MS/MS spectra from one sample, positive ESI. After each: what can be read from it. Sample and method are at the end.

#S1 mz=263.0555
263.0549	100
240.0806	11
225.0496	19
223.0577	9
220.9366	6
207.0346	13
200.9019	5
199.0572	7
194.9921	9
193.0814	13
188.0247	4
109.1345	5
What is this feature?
Likely siloxane background ion. This scan alone may not settle the call. Confidence 0.93. Observed at 4.7 min.

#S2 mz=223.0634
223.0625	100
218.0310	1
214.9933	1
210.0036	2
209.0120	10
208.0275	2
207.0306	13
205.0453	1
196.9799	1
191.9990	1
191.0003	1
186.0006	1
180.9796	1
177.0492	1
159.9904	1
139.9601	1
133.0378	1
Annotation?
Likely siloxane background ion. Confidence 0.95. Observed at 4.8 min.

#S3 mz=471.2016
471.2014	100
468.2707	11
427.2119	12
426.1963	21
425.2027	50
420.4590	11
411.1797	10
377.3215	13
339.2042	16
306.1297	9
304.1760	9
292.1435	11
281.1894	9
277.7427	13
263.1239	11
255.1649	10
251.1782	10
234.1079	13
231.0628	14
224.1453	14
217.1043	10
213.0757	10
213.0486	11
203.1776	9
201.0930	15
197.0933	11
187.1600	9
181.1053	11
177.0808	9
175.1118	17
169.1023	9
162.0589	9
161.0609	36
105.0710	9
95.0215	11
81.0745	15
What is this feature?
Composition C26H31O8+; not identified further. This scan alone may not settle the call. Observed at 4.8 min.

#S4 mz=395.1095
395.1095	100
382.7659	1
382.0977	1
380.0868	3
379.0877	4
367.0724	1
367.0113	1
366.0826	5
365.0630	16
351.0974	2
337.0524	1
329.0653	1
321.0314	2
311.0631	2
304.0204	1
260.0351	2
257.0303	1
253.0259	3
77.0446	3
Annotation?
Ion C20H20NaO7+, likely [M+Na]+ of C20H20O7; structure open. This scan alone may not settle the call. Confidence 0.77. Observed at 4.9 min.
Peak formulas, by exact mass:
  329.0653 C17H13O7+
  365.0630 C18H14NaO7+
  395.1095 precursor

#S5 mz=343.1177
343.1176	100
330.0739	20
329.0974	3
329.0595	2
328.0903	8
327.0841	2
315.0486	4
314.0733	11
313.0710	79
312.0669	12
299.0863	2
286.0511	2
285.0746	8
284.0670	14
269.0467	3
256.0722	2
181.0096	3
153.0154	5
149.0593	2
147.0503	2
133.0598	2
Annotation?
Ion C19H19O6+, likely [M+H]+ of C19H18O6; structure open. This scan alone may not settle the call. Confidence 0.80. Observed at 4.9 min.
Peak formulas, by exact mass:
  285.0746 C16H13O5+
  313.0710 C17H13O6+
  343.1176 precursor

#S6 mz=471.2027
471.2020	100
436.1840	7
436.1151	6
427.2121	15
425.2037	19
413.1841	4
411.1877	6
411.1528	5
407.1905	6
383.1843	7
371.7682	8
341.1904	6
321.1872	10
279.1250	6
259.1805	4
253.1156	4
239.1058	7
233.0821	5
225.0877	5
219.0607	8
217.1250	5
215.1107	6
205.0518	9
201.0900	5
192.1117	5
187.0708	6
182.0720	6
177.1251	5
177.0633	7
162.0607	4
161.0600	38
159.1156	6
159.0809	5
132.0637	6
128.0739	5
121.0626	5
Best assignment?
Best ion formula, uncertain: C26H31O8+. This scan alone may not settle the call. Observed at 4.9 min.

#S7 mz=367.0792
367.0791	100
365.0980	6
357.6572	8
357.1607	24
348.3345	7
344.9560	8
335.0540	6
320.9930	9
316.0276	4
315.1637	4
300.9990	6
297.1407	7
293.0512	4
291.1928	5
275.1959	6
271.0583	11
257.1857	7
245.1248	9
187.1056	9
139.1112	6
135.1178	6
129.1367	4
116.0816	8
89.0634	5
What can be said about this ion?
Best ion formula, uncertain: C18H16NaO7+. This scan alone may not settle the call. Observed at 4.9 min.

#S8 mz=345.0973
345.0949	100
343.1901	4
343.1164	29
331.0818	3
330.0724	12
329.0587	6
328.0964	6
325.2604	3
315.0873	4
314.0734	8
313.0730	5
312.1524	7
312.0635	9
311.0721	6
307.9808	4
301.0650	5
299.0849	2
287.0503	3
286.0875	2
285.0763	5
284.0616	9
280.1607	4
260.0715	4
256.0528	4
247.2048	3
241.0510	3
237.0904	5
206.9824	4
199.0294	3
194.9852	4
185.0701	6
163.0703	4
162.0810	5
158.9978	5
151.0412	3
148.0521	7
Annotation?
Best ion formula, uncertain: C18H17O7+. Observed at 5.0 min.

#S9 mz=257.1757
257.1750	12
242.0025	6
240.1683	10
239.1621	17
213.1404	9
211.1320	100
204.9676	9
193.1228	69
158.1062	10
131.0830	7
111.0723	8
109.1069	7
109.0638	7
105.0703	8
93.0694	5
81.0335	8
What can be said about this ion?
Best ion formula, uncertain: C14H25O4+. This scan alone may not settle the call. Confidence 0.83. Observed at 5.0 min.
Peak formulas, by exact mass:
  81.0335 C5H5O+
  93.0694 C7H9+
  105.0703 C8H9+
  109.0638 C7H9O+
  193.1228 C12H17O2+
  211.1320 C12H19O3+
  239.1621 C14H23O3+
  257.1750 precursor

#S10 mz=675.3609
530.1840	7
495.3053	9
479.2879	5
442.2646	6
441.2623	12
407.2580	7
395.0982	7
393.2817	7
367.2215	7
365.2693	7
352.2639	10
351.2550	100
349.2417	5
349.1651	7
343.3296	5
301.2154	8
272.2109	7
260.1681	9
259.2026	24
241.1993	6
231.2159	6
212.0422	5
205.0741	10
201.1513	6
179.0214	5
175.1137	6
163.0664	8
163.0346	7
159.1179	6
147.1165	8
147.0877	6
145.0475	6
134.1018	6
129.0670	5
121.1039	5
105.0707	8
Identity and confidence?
Best ion formula, uncertain: C33H55O14+. This scan alone may not settle the call. Confidence 0.75. Observed at 5.0 min.
Peak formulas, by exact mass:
  105.0707 C8H9+
  145.0475 C6H9O4+
  147.1165 C11H15+
  259.2026 C18H27O+
  301.2154 C20H29O2+
  349.1651 C19H25O6+
  351.2550 C21H35O4+
  365.2693 C22H37O4+
  393.2817 C20H41O7+
  479.2879 C23H43O10+
  495.3053 C31H43O5+

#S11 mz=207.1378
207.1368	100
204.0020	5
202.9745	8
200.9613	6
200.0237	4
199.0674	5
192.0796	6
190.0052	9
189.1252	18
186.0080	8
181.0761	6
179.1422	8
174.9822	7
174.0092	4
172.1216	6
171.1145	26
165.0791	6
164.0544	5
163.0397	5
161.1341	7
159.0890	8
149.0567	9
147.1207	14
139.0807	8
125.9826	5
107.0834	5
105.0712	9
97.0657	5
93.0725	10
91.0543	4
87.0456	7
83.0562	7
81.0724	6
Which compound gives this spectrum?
Composition C13H19O2+; not identified further. Observed at 5.0 min.

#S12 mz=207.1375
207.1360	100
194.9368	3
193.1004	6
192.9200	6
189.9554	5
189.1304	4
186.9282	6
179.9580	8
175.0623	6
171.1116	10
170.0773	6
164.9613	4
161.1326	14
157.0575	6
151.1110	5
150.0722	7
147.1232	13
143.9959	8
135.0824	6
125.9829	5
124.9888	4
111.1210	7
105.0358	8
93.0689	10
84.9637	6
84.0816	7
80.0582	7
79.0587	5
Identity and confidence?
Neutral losses: CH2O2 to 161.1326. Formula: undetermined. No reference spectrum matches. Observed at 5.1 min.

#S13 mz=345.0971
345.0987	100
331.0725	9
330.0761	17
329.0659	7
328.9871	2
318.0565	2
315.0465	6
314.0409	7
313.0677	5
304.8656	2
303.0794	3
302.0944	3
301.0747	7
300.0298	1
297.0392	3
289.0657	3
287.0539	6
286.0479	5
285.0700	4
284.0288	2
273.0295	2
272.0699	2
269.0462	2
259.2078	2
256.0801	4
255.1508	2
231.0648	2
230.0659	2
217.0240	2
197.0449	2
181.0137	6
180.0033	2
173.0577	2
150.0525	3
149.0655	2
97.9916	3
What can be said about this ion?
Ion C18H17O7+, likely [M+H]+ of C18H16O7; structure open. Observed at 5.1 min.

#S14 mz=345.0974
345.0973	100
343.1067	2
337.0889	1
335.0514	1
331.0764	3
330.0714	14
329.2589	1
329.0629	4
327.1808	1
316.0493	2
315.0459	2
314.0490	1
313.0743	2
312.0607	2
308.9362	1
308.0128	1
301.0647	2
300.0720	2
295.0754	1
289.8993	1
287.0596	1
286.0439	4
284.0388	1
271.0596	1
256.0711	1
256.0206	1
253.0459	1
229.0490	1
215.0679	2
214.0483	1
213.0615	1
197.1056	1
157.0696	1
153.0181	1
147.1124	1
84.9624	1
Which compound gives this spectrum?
Ion C18H17O7+, likely [M+H]+ of C18H16O7; structure open. Likely class: Flavonoids. Confidence 0.90. Observed at 5.1 min.
Peak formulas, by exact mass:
  153.0181 C7H5O4+
  215.0679 C13H11O3+
  229.0490 C13H9O4+
  271.0596 C15H11O5+
  315.0459 C16H11O7+
  329.0629 C17H13O7+
  345.0973 precursor
Possible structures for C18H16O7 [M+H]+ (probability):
  Cirsilineol, COc1cc(-c2cc(=O)c3c(O)c(OC)c(OC)cc3o2)ccc1O 0.21
  Eupatorin, COc1ccc(-c2cc(=O)c3c(O)c(OC)c(OC)cc3o2)cc1O 0.05
  other 0.74

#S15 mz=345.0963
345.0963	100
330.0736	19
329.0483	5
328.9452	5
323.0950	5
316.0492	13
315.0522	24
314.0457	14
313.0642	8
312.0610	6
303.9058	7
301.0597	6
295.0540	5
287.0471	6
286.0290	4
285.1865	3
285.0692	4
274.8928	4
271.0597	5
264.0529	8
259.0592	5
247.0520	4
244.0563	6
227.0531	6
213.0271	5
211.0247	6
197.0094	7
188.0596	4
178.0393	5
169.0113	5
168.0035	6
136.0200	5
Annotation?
Ion C18H17O7+, likely [M+H]+ of C18H16O7; structure open. Observed at 5.1 min.

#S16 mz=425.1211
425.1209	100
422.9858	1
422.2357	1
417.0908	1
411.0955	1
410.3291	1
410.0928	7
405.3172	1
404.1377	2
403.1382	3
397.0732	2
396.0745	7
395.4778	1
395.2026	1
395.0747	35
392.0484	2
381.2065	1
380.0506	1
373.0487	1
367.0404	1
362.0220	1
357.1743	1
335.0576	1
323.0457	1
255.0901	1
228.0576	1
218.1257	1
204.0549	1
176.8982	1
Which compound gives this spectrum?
Ion C21H22NaO8+, likely [M+Na]+ of C21H22O8; structure open. Likely class: Flavonoids. This scan alone may not settle the call. Confidence 0.80. Observed at 5.2 min.
Peak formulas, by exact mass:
  395.0747 C19H16NaO8+
  425.1209 precursor

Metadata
Source: Citrus sinensis
MS platform: maXis 4G
This injection: material: leaf; extract: ethanol (100%)
Study: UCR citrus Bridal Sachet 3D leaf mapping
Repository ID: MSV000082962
